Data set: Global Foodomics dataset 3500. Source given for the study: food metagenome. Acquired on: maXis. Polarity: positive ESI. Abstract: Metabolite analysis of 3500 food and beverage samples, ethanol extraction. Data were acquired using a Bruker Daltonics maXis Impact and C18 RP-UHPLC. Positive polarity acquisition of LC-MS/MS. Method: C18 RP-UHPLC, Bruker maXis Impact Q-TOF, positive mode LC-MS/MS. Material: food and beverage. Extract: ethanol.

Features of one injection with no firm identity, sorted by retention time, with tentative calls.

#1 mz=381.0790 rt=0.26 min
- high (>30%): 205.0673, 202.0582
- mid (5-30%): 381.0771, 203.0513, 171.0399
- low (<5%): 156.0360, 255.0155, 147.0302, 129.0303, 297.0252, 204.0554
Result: Best ion formula, uncertain: C15H18NaO10+. This scan alone may not settle the call.

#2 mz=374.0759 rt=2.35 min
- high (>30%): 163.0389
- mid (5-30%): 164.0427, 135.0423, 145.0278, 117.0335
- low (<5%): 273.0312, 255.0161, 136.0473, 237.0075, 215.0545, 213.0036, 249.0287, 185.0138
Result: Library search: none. Formula: undetermined.

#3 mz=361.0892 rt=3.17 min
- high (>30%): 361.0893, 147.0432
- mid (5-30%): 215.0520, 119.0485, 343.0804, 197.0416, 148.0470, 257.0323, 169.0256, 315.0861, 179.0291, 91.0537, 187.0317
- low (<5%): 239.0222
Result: [M+Na]+ of C16H18O8; best candidate, uncertain: O=C(C=Cc1ccc(O)cc1)OC1CC(O)(C(=O)O)CC(O)C1O.
Assigned peaks: m/z 361.0893 precursor; m/z 215.0520 C7H12NaO6+; m/z 197.0416 C7H10NaO5+; m/z 169.0256 C9H6NaO2+; m/z 147.0432 C9H7O2+; m/z 119.0485 C8H7O+; m/z 91.0537 C7H7+
Candidates for C16H18O8 [M+Na]+, with the chance of each: 61% O=C(C=Cc1ccc(O)cc1)OC1CC(O)(C(=O)O)CC(O)C1O; 4% 4-P-Coumaroylquinic acid, O=C(C=Cc1ccc(O)cc1)OC1C(O)CC(O)(C(=O)O)CC1O; 35% other

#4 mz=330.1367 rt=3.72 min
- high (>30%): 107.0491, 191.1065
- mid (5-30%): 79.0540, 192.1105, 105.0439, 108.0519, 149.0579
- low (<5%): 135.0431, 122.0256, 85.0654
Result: Ion formula C15H24NO5S+; adduct and structure open. Class: Carboxylic acids and derivatives. This scan alone may not settle the call.
Assigned peaks: m/z 191.1065 C12H15O2+; m/z 135.0431 C8H7O2+; m/z 107.0491 C7H7O+; m/z 79.0540 C6H7+

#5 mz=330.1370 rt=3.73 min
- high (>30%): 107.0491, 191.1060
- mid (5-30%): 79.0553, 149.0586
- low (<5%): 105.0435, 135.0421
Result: Ion formula C15H24NO5S+; adduct and structure open. Class: Carboxylic acids and derivatives. This scan alone may not settle the call.
Assigned peaks: m/z 191.1060 C12H15O2+; m/z 149.0586 C9H9O2+; m/z 107.0491 C7H7O+

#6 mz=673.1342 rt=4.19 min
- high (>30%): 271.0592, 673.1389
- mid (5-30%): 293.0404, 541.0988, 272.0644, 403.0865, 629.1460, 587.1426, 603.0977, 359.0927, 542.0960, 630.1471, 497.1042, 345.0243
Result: Tentatively Apigenin 7-O-(6''-malonyl-apiosyl-glucoside), O=C(O)CC(=O)OCC1OC(OCC2OC(Oc3cc(O)c4c(=O)cc(-c5ccc(O)cc5)oc4c3)C(O)C(O)C2O)C(O)C1O or a related isomer (C29H30O17, [M+Na]+).
Assigned peaks: m/z 673.1389 precursor; m/z 629.1460 C28H30NaO15+ loss of CO2; m/z 541.0988 C26H21O13+; m/z 497.1042 C23H22NaO11+; m/z 403.0865 C16H19O12+; m/z 345.0243 C16H9O9+; m/z 293.0404 C15H10NaO5+; m/z 271.0592 C15H11O5+

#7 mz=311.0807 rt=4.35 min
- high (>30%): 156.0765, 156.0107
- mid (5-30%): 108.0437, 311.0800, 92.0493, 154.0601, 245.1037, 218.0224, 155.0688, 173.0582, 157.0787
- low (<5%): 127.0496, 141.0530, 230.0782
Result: [M+H]+ of C12H14N4O4S, probably Sulfadimethoxine, COc1cc(NS(=O)(=O)c2ccc(N)cc2)nc(OC)n1. Class: Benzene and substituted derivatives.
Assigned peaks: m/z 311.0800 precursor; m/z 245.1037 C12H13N4O2+ loss of H2O2S; m/z 218.0224 C6H8N3O4S+ loss of C6H7N; m/z 156.0765 C6H10N3O2+; m/z 156.0107 C6H6NO2S+; m/z 154.0601 C6H8N3O2+; m/z 127.0496 C5H7N2O2+; m/z 108.0437 C6H6NO+; m/z 92.0493 C6H6N+
Candidates for C12H14N4O4S [M+H]+, with the chance of each: 79% Sulfadimethoxine, COc1cc(NS(=O)(=O)c2ccc(N)cc2)nc(OC)n1; 9% sulphamoprine, COc1cc(OC)nc(NS(=O)(=O)c2ccc(N)cc2)n1; 5% Sulfadoxine, COc1ncnc(NS(=O)(=O)c2ccc(N)cc2)c1OC; 7% other

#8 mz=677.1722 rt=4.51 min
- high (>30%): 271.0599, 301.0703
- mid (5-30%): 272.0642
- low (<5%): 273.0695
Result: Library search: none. Tentative formulas, best first: C28H37O17S+ (score 0.33, explains 100%).

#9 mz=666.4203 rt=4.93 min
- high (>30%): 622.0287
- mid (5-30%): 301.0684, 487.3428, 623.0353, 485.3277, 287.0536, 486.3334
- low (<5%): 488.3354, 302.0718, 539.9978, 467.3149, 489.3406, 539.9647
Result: Ion formula C36H60NO10+; adduct and structure open. Another ion of the same compound would help confirm this. Some main peaks are unassigned, so the spectrum may be mixed.

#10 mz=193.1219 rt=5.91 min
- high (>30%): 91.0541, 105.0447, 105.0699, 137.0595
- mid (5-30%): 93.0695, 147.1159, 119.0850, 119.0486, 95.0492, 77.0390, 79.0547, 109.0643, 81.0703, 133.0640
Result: [M+H]+ of C12H16O2; best candidate, uncertain: Senkyunolide A, CCCCC1OC(=O)C2=C1CCC=C2.
Assigned peaks: m/z 147.1159 C11H15+ loss of CH2O2; m/z 137.0595 C8H9O2+ loss of C4H8; m/z 133.0640 C9H9O+ loss of C3H8O; m/z 119.0850 C9H11+ loss of C3H6O2; m/z 119.0486 C8H7O+ loss of C4H10O; m/z 109.0643 C7H9O+ loss of C5H8O; m/z 105.0699 C8H9+ loss of C4H8O2; m/z 95.0492 C6H7O+ loss of C6H10O; m/z 93.0695 C7H9+; m/z 91.0541 C7H7+; m/z 81.0703 C6H9+; m/z 79.0547 C6H7+; m/z 77.0390 C6H5+
Candidates for C12H16O2 [M+H]+, with the chance of each: 57% Senkyunolide A, CCCCC1OC(=O)C2=C1CCC=C2; 5% 3-butan-2-yl-4,5-dihydro-3H-2-benzofuran-1-one, CCC(C)C1OC(=O)C2=C1CCC=C2; 38% other

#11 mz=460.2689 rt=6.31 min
- high (>30%): 119.0848, 135.0801
- mid (5-30%): 120.0890, 107.0846, 133.0647, 129.0536
- low (<5%): 415.2068
Result: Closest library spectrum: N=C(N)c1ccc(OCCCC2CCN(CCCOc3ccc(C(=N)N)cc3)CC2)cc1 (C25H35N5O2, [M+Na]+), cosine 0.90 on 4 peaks; too weak to name it. Formula: undetermined. Low-mass fragments fit 119.0848 C9H11+, 107.0846 C8H11+.

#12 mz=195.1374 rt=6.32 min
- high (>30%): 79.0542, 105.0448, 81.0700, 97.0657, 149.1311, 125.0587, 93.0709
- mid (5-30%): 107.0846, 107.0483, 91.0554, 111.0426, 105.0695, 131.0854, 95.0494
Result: Best ion formula, uncertain: C12H19O2+. The call may need more than this one scan.
Assigned peaks: m/z 131.0854 C10H11+ loss of C2H8O2; m/z 125.0587 C7H9O2+ loss of C5H10; m/z 107.0846 C8H11+ loss of C4H8O2; m/z 107.0483 C7H7O+ loss of C5H12O; m/z 105.0695 C8H9+ loss of C4H10O2; m/z 95.0494 C6H7O+; m/z 81.0700 C6H9+; m/z 79.0542 C6H7+

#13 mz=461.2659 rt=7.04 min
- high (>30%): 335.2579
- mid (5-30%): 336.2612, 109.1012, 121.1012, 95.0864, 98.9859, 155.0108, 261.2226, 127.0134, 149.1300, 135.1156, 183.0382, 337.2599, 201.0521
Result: Tentatively CCC=CCC=CCC=CCCCCCCCC(=O)OCC(O)COP(=O)(O)OCC or a related isomer (C23H41O7P, [M+H]+). Class: Glycerophospholipids. This scan alone may not settle the call.
Assigned peaks: m/z 335.2579 C21H35O3+; m/z 201.0521 C5H14O6P+; m/z 155.0108 C3H8O5P+; m/z 135.1156 C10H15+; m/z 121.1012 C9H13+; m/z 109.1012 C8H13+
Candidates for C23H41O7P [M+H]+, with the chance of each: 39% CCC=CCC=CCC=CCCCCCCCC(=O)OCC(O)COP(=O)(O)OCC; 3% CCC=CCC=CCC=CCCCCCCCC(=O)OC(CO)COP(=O)(O)OCC (in silico); 58% other

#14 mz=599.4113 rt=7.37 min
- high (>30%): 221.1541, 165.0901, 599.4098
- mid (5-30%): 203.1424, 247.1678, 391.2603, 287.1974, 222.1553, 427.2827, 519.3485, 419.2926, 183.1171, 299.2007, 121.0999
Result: Best ion formula, uncertain: C40H55O4+. Class: Prenol lipids.
Assigned peaks: m/z 599.4098 precursor; m/z 519.3485 C34H47O4+ loss of C6H8; m/z 427.2827 C27H39O4+; m/z 419.2926 C29H39O2+; m/z 391.2603 C27H35O2+; m/z 299.2007 C20H27O2+; m/z 247.1678 C16H23O2+; m/z 221.1541 C14H21O2+; m/z 203.1424 C14H19O+; m/z 183.1171 C14H15+; m/z 165.0901 C10H13O2+; m/z 121.0999 C9H13+

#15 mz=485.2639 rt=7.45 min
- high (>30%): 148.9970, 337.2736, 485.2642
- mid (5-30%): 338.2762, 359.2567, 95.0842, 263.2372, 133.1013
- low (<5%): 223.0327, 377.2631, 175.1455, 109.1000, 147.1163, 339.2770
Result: Tentatively CCCCCC=CCC=CCCCCCCCC(=O)OCC(O)COP(=O)(O)OCC or a related isomer (C23H43O7P, [M+Na]+). Class: Glycerophospholipids.
Assigned peaks: m/z 485.2642 precursor; m/z 377.2631 C21H38NaO4+; m/z 359.2567 C21H36NaO3+; m/z 337.2736 C21H37O3+; m/z 263.2372 C18H31O+; m/z 223.0327 C5H13NaO6P+; m/z 148.9970 C2H7NaO4P+; m/z 133.1013 C10H13+
Candidates for C23H43O7P [M+Na]+, with the chance of each: 35% CCCCCC=CCC=CCCCCCCCC(=O)OCC(O)COP(=O)(O)OCC; 7% CCCCCC=CCC=CCCCCCCCC(=O)OCC(O)COP(=O)(OC)OC (in silico); 58% other

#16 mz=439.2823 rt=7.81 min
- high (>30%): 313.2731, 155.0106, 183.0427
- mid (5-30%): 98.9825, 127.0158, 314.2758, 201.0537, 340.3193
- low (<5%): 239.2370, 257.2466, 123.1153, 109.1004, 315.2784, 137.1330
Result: Tentatively CCCCCCCCCCCCCCCC(=O)OCC(O)COP(=O)(O)OCC or a related isomer (C21H43O7P, [M+H]+).
Assigned peaks: m/z 313.2731 C19H37O3+; m/z 239.2370 C16H31O+; m/z 155.0106 C3H8O5P+; m/z 127.0158 C2H8O4P+
Candidates for C21H43O7P [M+H]+, with the chance of each: 69% CCCCCCCCCCCCCCCC(=O)OCC(O)COP(=O)(O)OCC; 7% CCCCCCCCCCCCCCCC(=O)OCC(O)COP(=O)(OC)OC; 24% other

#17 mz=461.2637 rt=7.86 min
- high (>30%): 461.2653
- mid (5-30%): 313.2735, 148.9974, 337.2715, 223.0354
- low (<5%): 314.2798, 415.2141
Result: Tentatively CCCCCCCCCCCCCCCC(=O)OCC(O)COP(=O)(O)OCC or a related isomer (C21H43O7P, [M+Na]+). Class: Glycerophospholipids.
Assigned peaks: m/z 461.2653 precursor; m/z 337.2715 C19H38NaO3+; m/z 313.2735 C19H37O3+; m/z 148.9974 C2H7NaO4P+
Candidates for C21H43O7P [M+Na]+, with the chance of each: 68% CCCCCCCCCCCCCCCC(=O)OCC(O)COP(=O)(O)OCC; 32% other

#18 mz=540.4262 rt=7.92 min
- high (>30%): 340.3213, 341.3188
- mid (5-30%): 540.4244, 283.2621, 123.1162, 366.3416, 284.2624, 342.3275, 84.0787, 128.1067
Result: C31H58NO6+; most likely C31H57NO6 as [M+H]+. No structure assigned. Class: Fatty Acyls.
Assigned peaks: m/z 540.4244 precursor; m/z 340.3213 C21H42NO2+; m/z 283.2621 C18H35O2+; m/z 128.1067 C7H14NO+; m/z 123.1162 C9H15+
Candidates for C31H57NO6 [M+H]+, with the chance of each: 23% CCCCCCCCCCCCCCCC(=O)OCCN1C(C)(C)CC(OC(=O)CCC(=O)O)CC1(C)C (in silico); 77% other

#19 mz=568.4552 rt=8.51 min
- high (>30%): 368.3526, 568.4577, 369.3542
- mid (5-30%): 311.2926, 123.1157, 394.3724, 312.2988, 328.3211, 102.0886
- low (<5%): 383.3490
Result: C33H62NO6+; most likely C33H61NO6 as [M+H]+. No structure assigned.
Assigned peaks: m/z 568.4577 precursor; m/z 383.3490 C24H47O3+; m/z 368.3526 C23H46NO2+; m/z 328.3211 C20H42NO2+; m/z 311.2926 C20H39O2+; m/z 123.1157 C9H15+
Candidates for C33H61NO6 [M+H]+, with the chance of each: 21% CCCCCCCCCCCCCCCCCC(=O)OCCN1C(C)(C)CC(OC(=O)CCC(=O)O)CC1(C)C (in silico); 79% other

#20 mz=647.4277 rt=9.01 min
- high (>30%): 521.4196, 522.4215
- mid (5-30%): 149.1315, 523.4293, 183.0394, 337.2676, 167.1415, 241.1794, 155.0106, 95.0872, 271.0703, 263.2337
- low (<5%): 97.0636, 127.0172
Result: C34H64O9P+; most likely C34H63O9P as [M+H]+. No structure assigned.
Assigned peaks: m/z 523.4293 C32H60O3P+; m/z 521.4196 C32H57O5+; m/z 241.1794 C14H25O3+; m/z 155.0106 C3H8O5P+; m/z 149.1315 C11H17+; m/z 97.0636 C6H9O+
Candidates for C34H63O9P [M+H]+, with the chance of each: 11% CCCCCC=CCC=CCCCCCCCC(=O)OC(COC(=O)CCCCCCCCCCO)COP(=O)(O)OCC (in silico); 5% CCCCCC=CCC=CCCCCCCCC(=O)OCC(COP(=O)(O)OCC)OC(=O)CCCCCCCCCCO (in silico); 84% other

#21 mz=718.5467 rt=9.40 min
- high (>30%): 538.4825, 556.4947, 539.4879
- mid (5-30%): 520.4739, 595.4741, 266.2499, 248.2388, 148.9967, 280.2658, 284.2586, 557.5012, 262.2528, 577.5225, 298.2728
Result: Tentatively the lipid HexCer 33:1;O4 (C39H75NO10, [M+H]+).
Assigned peaks: m/z 595.4741 C32H67O9+; m/z 556.4947 C33H66NO5+; m/z 538.4825 C33H64NO4+; m/z 520.4739 C33H62NO3+; m/z 298.2728 C18H36NO2+; m/z 284.2586 C17H34NO2+; m/z 262.2528 C18H32N+

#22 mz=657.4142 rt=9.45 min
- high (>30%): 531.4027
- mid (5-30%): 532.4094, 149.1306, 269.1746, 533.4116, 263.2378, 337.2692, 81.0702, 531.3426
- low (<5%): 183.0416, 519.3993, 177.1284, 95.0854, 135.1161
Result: Best ion formula, uncertain: C35H62O9P+.
Assigned peaks: m/z 532.4094 C33H56O5+•; m/z 531.4027 C33H55O5+; m/z 531.3426 C28H52O7P+; m/z 269.1746 C15H25O4+; m/z 263.2378 C18H31O+; m/z 183.0416 C5H12O5P+; m/z 81.0702 C6H9+
Candidates for C35H61O9P [M+H]+, with the chance of each: 19% CCCCCC=CCC=CCCCCCCCC(=O)OCC(COP(=O)(O)OCC)OC(=O)CCCCCCCC=CCC=O (in silico); 81% other

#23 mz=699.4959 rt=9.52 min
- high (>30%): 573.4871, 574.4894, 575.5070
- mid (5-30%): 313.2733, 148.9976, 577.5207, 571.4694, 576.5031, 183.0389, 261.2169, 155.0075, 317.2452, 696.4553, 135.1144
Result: Tentatively CCC=CCC=CCC=CCCCCCCCC(=O)OC(COC(=O)CCCCCCCCCCCCCCC)COP(=O)(O)OCC or a related isomer (C39H71O8P, [M+H]+). Class: Glycerophospholipids.
Assigned peaks: m/z 577.5207 C37H69O4+; m/z 573.4871 C37H65O4+; m/z 571.4694 C37H63O4+; m/z 317.2452 C21H33O2+; m/z 313.2733 C19H37O3+
Candidates for C39H71O8P [M+H]+, with the chance of each: 64% CCC=CCC=CCC=CCCCCCCCC(=O)OC(COC(=O)CCCCCCCCCCCCCCC)COP(=O)(O)OCC; 4% CCC=CCC=CCC=CCCCCCCCC(=O)OCC(COP(=O)(O)OCC)OC(=O)CCCCCCCCCCCCCCC (in silico); 32% other

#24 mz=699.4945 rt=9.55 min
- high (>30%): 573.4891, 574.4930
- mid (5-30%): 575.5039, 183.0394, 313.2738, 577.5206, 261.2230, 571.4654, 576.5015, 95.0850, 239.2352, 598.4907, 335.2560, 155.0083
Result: Tentatively CCC=CCC=CCC=CCCCCCCCC(=O)OC(COC(=O)CCCCCCCCCCCCCCC)COP(=O)(O)OCC or a related isomer (C39H71O8P, [M+H]+). Class: Glycerophospholipids.
Assigned peaks: m/z 577.5206 C37H69O4+; m/z 575.5039 C37H67O4+; m/z 573.4891 C37H65O4+; m/z 335.2560 C21H35O3+; m/z 313.2738 C19H37O3+; m/z 239.2352 C16H31O+; m/z 95.0850 C7H11+
Candidates for C39H71O8P [M+H]+, with the chance of each: 66% CCC=CCC=CCC=CCCCCCCCC(=O)OC(COC(=O)CCCCCCCCCCCCCCC)COP(=O)(O)OCC; 4% CCC=CCC=CCC=CCCCCCCCC(=O)OCC(COP(=O)(O)OCC)OC(=O)CCCCCCCCCCCCCCC (in silico); 30% other

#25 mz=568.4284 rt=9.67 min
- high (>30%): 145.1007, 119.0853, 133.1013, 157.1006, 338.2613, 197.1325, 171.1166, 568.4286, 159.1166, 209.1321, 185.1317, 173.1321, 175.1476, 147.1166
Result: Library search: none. Tentative formulas, best first: C36H59NO2P+ (score 0.11, explains 100%). Low-mass fragments fit 173.1321 C13H17+, 171.1166 C13H15+, 159.1166 C12H15+, 157.1006 C12H13+, 147.1166 C11H15+, 145.1007 C11H13+, 133.1013 C10H13+, 119.0853 C9H11+.

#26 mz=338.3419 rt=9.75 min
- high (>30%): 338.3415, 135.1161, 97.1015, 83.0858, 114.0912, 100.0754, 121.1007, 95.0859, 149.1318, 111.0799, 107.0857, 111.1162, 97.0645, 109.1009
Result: C22H44NO+; most likely C22H43NO as [M+H]+. No structure assigned.
Assigned peaks: m/z 338.3415 precursor; m/z 149.1318 C11H17+; m/z 135.1161 C10H15+; m/z 121.1007 C9H13+; m/z 114.0912 C6H12NO+; m/z 111.1162 C8H15+; m/z 111.0799 C7H11O+; m/z 109.1009 C8H13+; m/z 107.0857 C8H11+; m/z 100.0754 C5H10NO+; m/z 97.1015 C7H13+; m/z 97.0645 C6H9O+; m/z 95.0859 C7H11+; m/z 83.0858 C6H11+

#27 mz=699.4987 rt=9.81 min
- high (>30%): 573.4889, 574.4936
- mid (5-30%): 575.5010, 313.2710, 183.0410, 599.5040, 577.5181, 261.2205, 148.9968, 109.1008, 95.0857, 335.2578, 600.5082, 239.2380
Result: Tentatively CCC=CCC=CCC=CCCCCCCCC(=O)OC(COC(=O)CCCCCCCCCCCCCCC)COP(=O)(O)OCC or a related isomer (C39H71O8P, [M+H]+). Class: Glycerophospholipids.
Assigned peaks: m/z 599.5040 C39H67O4+ loss of H5O4P; m/z 577.5181 C37H69O4+; m/z 575.5010 C37H67O4+; m/z 573.4889 C37H65O4+; m/z 335.2578 C21H35O3+; m/z 261.2205 C18H29O+; m/z 183.0410 C5H12O5P+; m/z 109.1008 C8H13+; m/z 95.0857 C7H11+
Candidates for C39H71O8P [M+H]+, with the chance of each: 67% CCC=CCC=CCC=CCCCCCCCC(=O)OC(COC(=O)CCCCCCCCCCCCCCC)COP(=O)(O)OCC; 4% CCC=CCC=CCC=CCCCCCCCC(=O)OCC(COP(=O)(O)OCC)OC(=O)CCCCCCCCCCCCCCC (in silico); 29% other

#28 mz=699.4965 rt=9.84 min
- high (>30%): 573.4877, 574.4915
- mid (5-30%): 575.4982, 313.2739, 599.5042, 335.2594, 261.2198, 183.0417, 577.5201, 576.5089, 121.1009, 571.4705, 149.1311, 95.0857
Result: Tentatively CCC=CCC=CCC=CCCCCCCCC(=O)OC(COC(=O)CCCCCCCCCCCCCCC)COP(=O)(O)OCC or a related isomer (C39H71O8P, [M+H]+). Class: Glycerophospholipids.
Assigned peaks: m/z 599.5042 C39H67O4+ loss of H5O4P; m/z 577.5201 C37H69O4+; m/z 573.4877 C37H65O4+; m/z 571.4705 C37H63O4+; m/z 313.2739 C19H37O3+; m/z 261.2198 C18H29O+; m/z 183.0417 C5H12O5P+; m/z 121.1009 C9H13+; m/z 95.0857 C7H11+
Candidates for C39H71O8P [M+H]+, with the chance of each: 66% CCC=CCC=CCC=CCCCCCCCC(=O)OC(COC(=O)CCCCCCCCCCCCCCC)COP(=O)(O)OCC; 4% CCC=CCC=CCC=CCCCCCCCC(=O)OCC(COP(=O)(O)OCC)OC(=O)CCCCCCCCCCCCCCC (in silico); 30% other

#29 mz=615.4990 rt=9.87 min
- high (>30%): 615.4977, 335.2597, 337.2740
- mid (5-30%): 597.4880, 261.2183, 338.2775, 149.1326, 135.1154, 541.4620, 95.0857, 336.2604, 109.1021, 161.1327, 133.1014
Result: Ion formula C39H67O5+; adduct and structure open. Class: Glycerolipids.
Assigned peaks: m/z 615.4977 precursor; m/z 597.4880 C39H65O4+ loss of H2O; m/z 541.4620 C36H61O3+ loss of C3H6O2; m/z 337.2740 C21H37O3+; m/z 161.1327 C12H17+; m/z 149.1326 C11H17+; m/z 133.1014 C10H13+; m/z 95.0857 C7H11+
